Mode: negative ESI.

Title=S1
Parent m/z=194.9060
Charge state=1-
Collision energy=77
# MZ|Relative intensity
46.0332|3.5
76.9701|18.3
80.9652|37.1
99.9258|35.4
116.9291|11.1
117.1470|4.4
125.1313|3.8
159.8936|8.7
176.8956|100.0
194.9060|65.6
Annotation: Likely inorganic or metal-containing ion. RT 11.4 min.

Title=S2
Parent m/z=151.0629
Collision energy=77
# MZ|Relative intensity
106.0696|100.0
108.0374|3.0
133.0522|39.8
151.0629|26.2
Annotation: Ion formula probably C6H7N4O-. A better scan would help confirm this. Some main peaks are unassigned, so the spectrum may be mixed. RT 11.4 min.

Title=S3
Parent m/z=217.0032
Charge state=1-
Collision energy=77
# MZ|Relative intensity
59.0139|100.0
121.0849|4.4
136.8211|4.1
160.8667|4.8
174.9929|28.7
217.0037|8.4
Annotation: Losses from the precursor: C2H2O to 174.9929. Candidate ion formulas, none certain: C4H11O6P2- 0.31. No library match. RT 11.4 min.

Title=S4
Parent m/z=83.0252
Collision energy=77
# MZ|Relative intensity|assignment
41.0146|44.9|
68.0019|8.5|C2N2O-•
73.0012|6.7|
83.0252|100.0|precursor
Annotation: C3H3N2O-; most likely C3H4N2O as [M-H]-. No structure assigned. RT 11.3 min.
Ranked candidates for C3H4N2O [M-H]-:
1,3-Dihydroimidazol-2-one, O=c1[nH]cc[nH]1, p=28%
Cyanoacetamide, N#CCC(N)=O, p=4%
not listed, p=68%

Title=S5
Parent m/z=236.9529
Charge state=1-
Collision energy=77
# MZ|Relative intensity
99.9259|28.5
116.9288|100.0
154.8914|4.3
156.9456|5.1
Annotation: Likely inorganic or metal-containing ion. RT 11.3 min.

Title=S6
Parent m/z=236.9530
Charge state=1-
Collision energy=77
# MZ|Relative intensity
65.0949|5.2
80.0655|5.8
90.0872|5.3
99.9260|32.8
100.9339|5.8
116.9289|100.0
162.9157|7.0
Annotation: Likely inorganic or metal-containing ion. A better scan would help confirm this. RT 11.4 min.

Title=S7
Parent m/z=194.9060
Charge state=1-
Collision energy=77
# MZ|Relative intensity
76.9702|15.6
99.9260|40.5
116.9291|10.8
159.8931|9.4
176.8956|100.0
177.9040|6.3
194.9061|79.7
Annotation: Likely inorganic or metal-containing ion. RT 11.3 min.

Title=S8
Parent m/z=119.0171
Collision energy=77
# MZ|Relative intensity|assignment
59.9675|9.4|
60.9754|14.6|CHOS- (loss of C3H6O)
76.9701|62.5|CHO2S- (loss of C3H6)
119.0173|100.0|precursor
Annotation: Ion formula probably C4H7O2S-. RT 11.3 min.

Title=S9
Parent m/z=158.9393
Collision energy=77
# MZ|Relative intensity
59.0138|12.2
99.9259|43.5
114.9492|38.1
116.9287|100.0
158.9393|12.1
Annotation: Likely inorganic or metal-containing ion. RT 11.4 min.

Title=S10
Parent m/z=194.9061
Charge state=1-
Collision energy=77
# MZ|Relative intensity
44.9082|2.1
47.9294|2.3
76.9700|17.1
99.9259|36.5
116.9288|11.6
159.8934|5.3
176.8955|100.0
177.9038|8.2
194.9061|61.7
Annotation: Likely inorganic or metal-containing ion. RT 11.4 min.

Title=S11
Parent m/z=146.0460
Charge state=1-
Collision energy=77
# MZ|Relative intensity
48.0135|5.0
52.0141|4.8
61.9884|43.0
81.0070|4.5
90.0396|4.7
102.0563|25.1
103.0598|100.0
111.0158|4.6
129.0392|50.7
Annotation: Ion formula C5H8NO4-; adduct and structure open. Some main peaks are unassigned, so the spectrum may be mixed. RT 11.4 min.

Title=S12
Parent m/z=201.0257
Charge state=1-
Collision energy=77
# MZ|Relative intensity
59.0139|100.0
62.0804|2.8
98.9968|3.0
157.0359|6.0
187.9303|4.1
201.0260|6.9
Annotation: Candidate ion formulas, none certain: C5H13O4S2- 0.09. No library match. RT 11.4 min.

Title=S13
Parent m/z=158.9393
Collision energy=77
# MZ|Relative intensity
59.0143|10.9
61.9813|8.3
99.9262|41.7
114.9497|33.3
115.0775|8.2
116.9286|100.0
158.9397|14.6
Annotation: Likely inorganic or metal-containing ion. RT 11.3 min.

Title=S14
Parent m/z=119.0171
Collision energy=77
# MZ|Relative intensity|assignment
59.9675|10.9|
60.9754|17.7|CHOS- (loss of C3H6O)
75.9094|5.1|
76.9702|68.4|CHO2S- (loss of C3H6)
101.0066|11.6|C4H5OS- (loss of H2O)
119.0172|100.0|precursor
Annotation: Ion formula probably C4H7O2S-. Likely class: Sulfonyls. RT 11.4 min.

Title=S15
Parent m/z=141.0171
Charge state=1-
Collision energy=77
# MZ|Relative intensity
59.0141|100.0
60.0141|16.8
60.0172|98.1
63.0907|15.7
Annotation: Ion formula probably C4H6NaO4-. Another ion of the same compound would help confirm this. Some main peaks are unassigned, so the spectrum may be mixed. RT 11.4 min.

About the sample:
Organism or sample type: Escherichia coli
MS platform: Thermo Orbitrap Exploris 240
Material: bacterial cell pellet
Dose: 4x MIC
Strain: clinical isolate
Time: 0 h
Project: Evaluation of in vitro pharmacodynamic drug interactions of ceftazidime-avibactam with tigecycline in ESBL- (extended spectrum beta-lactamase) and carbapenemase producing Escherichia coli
